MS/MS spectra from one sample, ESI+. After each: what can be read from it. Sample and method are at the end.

dict(title="F1", parent_mz=865.5717, charge_state="1+", masses=np.array([184.0643, 491.5139, 511.4542, 581.4274, 605.5203, 609.6057, 652.7712, 654.5828, 679.6651, 680.5945, 821.6736, 829.6247, 847.5946, 848.5558]), heights=np.array([8, 5, 7, 4, 15, 4, 9, 30, 8, 100, 7, 8, 68, 9]), assignment=["", "C34H67O+", "", "", "", "", "", "", "", "", "", "", "", ""])
Call: Likely the lipid PI 36:1 (C45H85O13P, [M+H]+). This ion alone may not settle the call. Confidence 0.71. Eluted at 28.0 min.

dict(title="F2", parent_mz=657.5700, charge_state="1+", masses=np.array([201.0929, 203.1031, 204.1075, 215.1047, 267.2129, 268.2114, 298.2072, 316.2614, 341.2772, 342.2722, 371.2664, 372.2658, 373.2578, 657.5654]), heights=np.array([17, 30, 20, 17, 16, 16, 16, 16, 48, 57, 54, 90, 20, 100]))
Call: Tentative composition C43H75O4+. The selected precursor is its M+2 isotope peak. Eluted at 28.0 min.

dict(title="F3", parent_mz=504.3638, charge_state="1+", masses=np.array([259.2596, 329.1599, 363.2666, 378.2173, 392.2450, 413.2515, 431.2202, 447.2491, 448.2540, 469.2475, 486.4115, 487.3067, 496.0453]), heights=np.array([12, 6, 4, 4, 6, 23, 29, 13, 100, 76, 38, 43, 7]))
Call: Tentative composition C30H50NO5+. A better scan would help confirm this. Some main peaks are unassigned, so the spectrum may be mixed. Eluted at 28.0 min.

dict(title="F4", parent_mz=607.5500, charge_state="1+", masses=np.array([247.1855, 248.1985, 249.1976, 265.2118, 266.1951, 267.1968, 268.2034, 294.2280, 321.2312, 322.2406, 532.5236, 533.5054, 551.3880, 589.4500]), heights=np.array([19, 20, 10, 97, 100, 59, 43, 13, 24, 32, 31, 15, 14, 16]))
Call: Tentative composition C39H73O4+. The selected precursor is its M+2 isotope peak. Eluted at 28.0 min.

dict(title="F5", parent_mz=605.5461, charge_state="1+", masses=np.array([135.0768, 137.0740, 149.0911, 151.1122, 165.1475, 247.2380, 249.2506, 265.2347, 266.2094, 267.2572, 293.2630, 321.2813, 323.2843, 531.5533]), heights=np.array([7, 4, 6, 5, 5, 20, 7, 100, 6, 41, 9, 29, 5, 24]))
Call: The ion is C39H73O4+. A better scan would help confirm this. Eluted at 28.1 min.

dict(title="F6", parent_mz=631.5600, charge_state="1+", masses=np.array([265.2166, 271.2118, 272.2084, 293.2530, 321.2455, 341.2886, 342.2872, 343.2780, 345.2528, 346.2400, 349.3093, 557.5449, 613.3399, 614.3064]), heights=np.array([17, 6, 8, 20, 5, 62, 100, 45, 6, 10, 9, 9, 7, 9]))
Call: The ion is C41H75O4+. A better scan would help confirm this. Eluted at 28.1 min.

dict(title="F7", parent_mz=540.4221, charge_state="1+", masses=np.array([270.2419, 271.2386, 297.1262, 397.2455, 494.4037, 522.4343, 523.4234, 540.4260]), heights=np.array([100, 4, 6, 4, 8, 7, 10, 39]), assignment=["C16H32NO2+", "C20H31+", "", "", "", "", "", "precursor"])
Call: Tentative composition C31H58NO6+. A better scan would help confirm this. Confidence 0.78. Eluted at 28.1 min.

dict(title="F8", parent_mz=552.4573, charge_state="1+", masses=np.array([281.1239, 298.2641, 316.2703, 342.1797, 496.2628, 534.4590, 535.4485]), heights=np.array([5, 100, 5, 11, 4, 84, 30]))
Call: Tentative composition C33H62NO5+. A better scan would help confirm this. Eluted at 28.1 min.

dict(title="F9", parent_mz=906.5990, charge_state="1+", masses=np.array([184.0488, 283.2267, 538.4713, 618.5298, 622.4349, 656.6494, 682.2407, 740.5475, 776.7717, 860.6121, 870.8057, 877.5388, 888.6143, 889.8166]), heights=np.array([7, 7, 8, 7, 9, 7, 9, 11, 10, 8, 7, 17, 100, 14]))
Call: Tentative composition C47H89NO13P+. This ion alone may not settle the call. Some main peaks are unassigned, so the spectrum may be mixed. Eluted at 28.2 min.

dict(title="F10", parent_mz=889.5724, charge_state="1+", masses=np.array([282.9833, 283.9649, 284.9732, 605.5029, 606.5549, 607.5797, 627.5389, 628.5502, 629.5442, 871.6575, 872.4768]), heights=np.array([44, 16, 9, 8, 5, 22, 9, 14, 100, 30, 4]), assignment=["", "", "", "", "", "C43H75O+", "", "", "", "", ""])
Call: Likely the lipid PI 38:3 (C47H85O13P, [M+H]+). Confidence 0.75. Eluted at 28.2 min.

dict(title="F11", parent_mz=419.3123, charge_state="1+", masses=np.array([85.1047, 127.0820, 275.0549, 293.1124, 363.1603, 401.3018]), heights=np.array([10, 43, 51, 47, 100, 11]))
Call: Tentative composition C26H43O4+. A better scan would help confirm this. Some main peaks are unassigned, so the spectrum may be mixed. Eluted at 28.3 min.

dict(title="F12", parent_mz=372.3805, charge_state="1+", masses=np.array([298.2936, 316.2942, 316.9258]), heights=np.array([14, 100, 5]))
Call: The ion is C23H50NO2+. A better scan would help confirm this. Some main peaks are unassigned, so the spectrum may be mixed. Eluted at 28.5 min.

dict(title="F13", parent_mz=760.5804, charge_state="1+", masses=np.array([184.0241, 522.3445, 575.5050, 742.5630]), heights=np.array([100, 16, 5, 11]), assignment=["C7H6NO5+", "", "C37H67O4+ loss of C5H16NO4P", "C42H81NO7P+ loss of H2O"])
Call: Tentative composition C42H83NO8P+. A better scan would help confirm this. Confidence 0.68. Eluted at 28.5 min.

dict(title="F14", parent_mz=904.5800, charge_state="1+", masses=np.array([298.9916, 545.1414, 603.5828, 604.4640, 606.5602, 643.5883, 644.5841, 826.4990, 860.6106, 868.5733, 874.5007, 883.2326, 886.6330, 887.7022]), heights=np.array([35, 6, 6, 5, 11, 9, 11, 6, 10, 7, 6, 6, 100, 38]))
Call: Tentative composition C45H88NNaO13P+. This ion alone may not settle the call. Some main peaks are unassigned, so the spectrum may be mixed. Eluted at 28.5 min.

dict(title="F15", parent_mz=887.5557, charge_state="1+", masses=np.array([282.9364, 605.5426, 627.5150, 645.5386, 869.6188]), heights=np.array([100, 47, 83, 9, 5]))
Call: The ion is C45H85NaO13P+. Likely class: Glycerophospholipids. A better scan would help confirm this. Confidence 0.96. Eluted at 28.6 min.

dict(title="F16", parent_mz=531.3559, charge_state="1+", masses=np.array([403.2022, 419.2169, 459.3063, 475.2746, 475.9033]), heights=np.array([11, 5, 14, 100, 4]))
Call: Tentative composition C32H52O4P+. A better scan would help confirm this. Some main peaks are unassigned, so the spectrum may be mixed. Eluted at 28.6 min.

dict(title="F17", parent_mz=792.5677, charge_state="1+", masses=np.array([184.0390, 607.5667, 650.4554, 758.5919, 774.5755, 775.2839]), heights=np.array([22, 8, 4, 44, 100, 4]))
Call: Tentative composition C42H83NO10P+. A better scan would help confirm this. Some main peaks are unassigned, so the spectrum may be mixed. Eluted at 28.6 min.

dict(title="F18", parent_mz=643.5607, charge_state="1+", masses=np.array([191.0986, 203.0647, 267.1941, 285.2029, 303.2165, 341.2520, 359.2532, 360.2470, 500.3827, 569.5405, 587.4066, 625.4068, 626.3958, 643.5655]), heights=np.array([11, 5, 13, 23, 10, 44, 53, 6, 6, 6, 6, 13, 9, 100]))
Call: Tentative composition C42H75O4+. A better scan would help confirm this. Eluted at 28.7 min.

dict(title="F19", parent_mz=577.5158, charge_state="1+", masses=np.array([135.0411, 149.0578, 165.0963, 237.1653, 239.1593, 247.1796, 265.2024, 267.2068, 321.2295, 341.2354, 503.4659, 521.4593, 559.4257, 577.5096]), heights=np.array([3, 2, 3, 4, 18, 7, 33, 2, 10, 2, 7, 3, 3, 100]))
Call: The ion is C37H69O4+. A better scan would help confirm this. Eluted at 28.7 min.

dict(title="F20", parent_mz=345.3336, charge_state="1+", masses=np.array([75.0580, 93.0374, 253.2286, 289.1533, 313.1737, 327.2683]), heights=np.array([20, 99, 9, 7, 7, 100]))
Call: Tentative composition C21H45O3+. Some main peaks are unassigned, so the spectrum may be mixed. Eluted at 28.8 min.

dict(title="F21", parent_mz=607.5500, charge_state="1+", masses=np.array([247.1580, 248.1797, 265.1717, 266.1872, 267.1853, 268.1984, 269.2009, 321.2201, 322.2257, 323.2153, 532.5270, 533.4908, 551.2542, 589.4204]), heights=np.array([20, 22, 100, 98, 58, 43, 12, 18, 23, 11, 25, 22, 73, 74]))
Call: Tentative composition C39H73O4+. The selected precursor is its M+2 isotope peak. Eluted at 29.0 min.

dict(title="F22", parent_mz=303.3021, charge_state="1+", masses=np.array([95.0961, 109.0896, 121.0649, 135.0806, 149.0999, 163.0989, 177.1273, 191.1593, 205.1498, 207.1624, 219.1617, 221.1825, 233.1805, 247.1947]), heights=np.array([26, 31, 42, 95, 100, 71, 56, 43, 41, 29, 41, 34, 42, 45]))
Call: Tentative composition C22H39+. A better scan would help confirm this. Some main peaks are unassigned, so the spectrum may be mixed. Eluted at 29.1 min.

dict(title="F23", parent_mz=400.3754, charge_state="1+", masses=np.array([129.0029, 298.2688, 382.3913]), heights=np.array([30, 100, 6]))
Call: Tentative composition C24H50NO3+. A better scan would help confirm this. Some main peaks are unassigned, so the spectrum may be mixed. Eluted at 29.1 min.

dict(title="F24", parent_mz=552.4583, charge_state="1+", masses=np.array([281.1212, 298.2733, 534.4434, 535.4420, 552.4642]), heights=np.array([2, 11, 32, 2, 100]), assignment=["", "C18H36NO2+", "C33H60NO4+ loss of H2O", "", "precursor"])
Call: Tentative composition C33H62NO5+. Confidence 0.61. Eluted at 29.1 min.

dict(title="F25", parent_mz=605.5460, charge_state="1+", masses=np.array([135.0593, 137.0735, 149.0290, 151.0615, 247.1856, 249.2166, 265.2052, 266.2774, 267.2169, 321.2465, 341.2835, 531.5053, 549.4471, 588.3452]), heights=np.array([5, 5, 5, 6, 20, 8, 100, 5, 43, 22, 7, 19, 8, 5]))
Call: The ion is C39H73O4+. A better scan would help confirm this. Eluted at 29.1 min.

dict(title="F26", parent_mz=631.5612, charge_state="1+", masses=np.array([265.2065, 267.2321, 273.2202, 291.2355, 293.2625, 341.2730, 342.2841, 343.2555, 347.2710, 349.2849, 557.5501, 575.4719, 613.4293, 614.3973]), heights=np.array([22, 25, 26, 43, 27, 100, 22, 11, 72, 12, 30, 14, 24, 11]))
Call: Tentative composition C41H75O4+. A better scan would help confirm this. Eluted at 29.2 min.

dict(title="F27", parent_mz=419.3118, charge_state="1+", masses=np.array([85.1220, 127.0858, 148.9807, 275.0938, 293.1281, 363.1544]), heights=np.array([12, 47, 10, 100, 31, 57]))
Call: Tentative composition C26H43O4+. A better scan would help confirm this. Some main peaks are unassigned, so the spectrum may be mixed. Eluted at 29.3 min.

dict(title="F28", parent_mz=760.5800, charge_state="1+", masses=np.array([184.0226, 496.3083, 522.3226, 575.5050, 606.5591, 619.5222, 742.5732, 743.5257]), heights=np.array([100, 5, 5, 5, 44, 4, 19, 4]), assignment=["C7H6NO5+", "", "C25H49NO8P+", "C37H67O4+ loss of C5H16NO4P", "C35H77NO4P+ loss of C7H6O4", "", "C42H81NO7P+ loss of H2O", ""])
Call: Tentative composition C42H83NO8P+. Confidence 0.73. Eluted at 29.6 min.

dict(title="F29", parent_mz=887.5600, charge_state="1+", masses=np.array([282.9555, 341.2623, 605.5511, 627.5272, 645.6208, 869.6368]), heights=np.array([49, 4, 23, 100, 5, 11]), assignment=["", "", "C39H73O4+", "", "C43H81O3+", ""])
Call: C47H84O13P+; most likely C47H83O13P as [M+H]+. No structure assigned. Confidence 0.81. Eluted at 29.6 min.

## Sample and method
Sample origin: Homo sapiens
Acquired on: LTQ Orbitrap Velos
Preparation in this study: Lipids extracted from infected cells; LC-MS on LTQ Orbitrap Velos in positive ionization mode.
Sample metadata: strain: 2B4; material: cells; time: 60 h post-infection; method: lipidomics, positive ionization, LTQ Orbitrap Velos; treatment: icSARS-CoV infection; dose: MOI 5
Study: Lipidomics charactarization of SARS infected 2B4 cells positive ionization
